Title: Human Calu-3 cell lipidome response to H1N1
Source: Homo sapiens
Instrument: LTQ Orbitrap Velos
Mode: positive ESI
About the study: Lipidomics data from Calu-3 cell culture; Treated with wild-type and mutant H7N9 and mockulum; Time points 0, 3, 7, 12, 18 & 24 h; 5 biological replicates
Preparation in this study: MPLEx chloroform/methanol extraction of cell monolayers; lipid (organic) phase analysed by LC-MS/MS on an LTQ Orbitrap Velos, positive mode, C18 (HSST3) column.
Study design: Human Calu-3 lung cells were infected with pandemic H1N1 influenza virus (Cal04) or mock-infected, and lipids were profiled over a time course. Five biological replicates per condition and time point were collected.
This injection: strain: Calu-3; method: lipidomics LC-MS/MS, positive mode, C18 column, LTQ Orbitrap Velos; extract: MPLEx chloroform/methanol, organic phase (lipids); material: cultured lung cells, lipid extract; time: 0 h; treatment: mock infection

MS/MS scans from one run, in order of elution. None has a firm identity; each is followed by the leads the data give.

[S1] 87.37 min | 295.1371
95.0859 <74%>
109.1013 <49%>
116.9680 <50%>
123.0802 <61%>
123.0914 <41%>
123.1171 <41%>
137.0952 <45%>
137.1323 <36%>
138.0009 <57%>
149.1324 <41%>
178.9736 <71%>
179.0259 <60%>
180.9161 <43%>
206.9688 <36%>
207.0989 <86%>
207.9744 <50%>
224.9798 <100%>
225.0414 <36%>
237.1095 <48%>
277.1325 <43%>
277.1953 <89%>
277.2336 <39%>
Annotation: Fragments with one fitting formula: 149.1324 C11H17+, 137.1323 C10H17+, 123.1171 C9H15+, 123.0914 C7H11N2+, 109.1013 C8H13+, 95.0859 C7H11+.

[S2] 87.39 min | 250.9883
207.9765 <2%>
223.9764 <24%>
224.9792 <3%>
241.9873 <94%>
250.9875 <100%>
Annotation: Likely inorganic or metal-containing ion.

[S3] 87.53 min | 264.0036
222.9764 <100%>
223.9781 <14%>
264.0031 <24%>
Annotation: Likely inorganic or metal-containing ion.

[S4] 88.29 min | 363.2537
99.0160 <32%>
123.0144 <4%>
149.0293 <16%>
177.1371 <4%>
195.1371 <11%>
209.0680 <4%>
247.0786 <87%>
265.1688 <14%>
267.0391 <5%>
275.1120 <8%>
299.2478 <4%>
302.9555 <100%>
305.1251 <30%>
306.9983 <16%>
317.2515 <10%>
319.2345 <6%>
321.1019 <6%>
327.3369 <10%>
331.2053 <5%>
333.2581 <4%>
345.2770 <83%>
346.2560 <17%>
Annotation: Tentative composition C22H35O4+. Much of the strong signal is not assigned to this ion.

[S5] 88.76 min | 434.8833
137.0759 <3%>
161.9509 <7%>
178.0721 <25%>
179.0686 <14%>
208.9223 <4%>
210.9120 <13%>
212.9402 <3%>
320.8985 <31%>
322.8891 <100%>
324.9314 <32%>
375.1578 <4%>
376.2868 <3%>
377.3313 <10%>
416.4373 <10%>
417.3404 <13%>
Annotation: Likely inorganic or metal-containing ion. A better scan would help confirm this.

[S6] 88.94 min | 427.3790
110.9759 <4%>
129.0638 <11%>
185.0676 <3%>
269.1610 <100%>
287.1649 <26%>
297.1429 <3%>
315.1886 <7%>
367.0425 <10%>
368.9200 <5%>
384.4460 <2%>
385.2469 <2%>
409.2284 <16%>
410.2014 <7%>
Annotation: Ion formula C26H51O4+; adduct and structure open. A better scan would help confirm this. Much of the strong signal is not assigned to this ion.

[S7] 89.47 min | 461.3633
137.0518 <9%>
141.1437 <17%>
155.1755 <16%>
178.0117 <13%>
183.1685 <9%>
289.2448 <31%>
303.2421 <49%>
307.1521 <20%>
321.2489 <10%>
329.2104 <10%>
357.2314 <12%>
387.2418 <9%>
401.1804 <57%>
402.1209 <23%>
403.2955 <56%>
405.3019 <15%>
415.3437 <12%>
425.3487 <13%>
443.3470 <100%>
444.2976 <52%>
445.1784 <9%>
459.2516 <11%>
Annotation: Tentative composition C29H49O4+.

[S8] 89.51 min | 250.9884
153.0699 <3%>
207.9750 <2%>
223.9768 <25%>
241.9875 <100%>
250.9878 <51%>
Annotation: Likely inorganic or metal-containing ion.

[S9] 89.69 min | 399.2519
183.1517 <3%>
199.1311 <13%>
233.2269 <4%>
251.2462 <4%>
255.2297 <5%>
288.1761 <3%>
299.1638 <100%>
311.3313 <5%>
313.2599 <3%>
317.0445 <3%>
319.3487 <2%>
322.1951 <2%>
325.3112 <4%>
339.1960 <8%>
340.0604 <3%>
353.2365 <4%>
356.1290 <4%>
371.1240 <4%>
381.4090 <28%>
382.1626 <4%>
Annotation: Tentative composition C18H40O7P+. A better scan would help confirm this.

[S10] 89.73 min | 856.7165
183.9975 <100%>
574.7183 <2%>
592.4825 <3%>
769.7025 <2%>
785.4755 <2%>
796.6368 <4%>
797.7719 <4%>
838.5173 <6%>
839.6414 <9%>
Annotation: Tentative composition C52H94N3O6+. Another ion of the same compound would help confirm this.

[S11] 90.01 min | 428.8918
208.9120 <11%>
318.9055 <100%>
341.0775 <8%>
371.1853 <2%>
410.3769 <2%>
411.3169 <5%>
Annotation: Likely inorganic or metal-containing ion.

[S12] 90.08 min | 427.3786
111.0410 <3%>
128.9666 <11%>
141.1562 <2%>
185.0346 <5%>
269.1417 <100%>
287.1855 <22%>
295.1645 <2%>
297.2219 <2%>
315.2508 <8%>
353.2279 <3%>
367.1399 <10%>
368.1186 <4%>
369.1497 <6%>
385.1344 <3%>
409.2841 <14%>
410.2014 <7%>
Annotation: Ion formula C26H51O4+; adduct and structure open. A better scan would help confirm this. Much of the strong signal is not assigned to this ion.
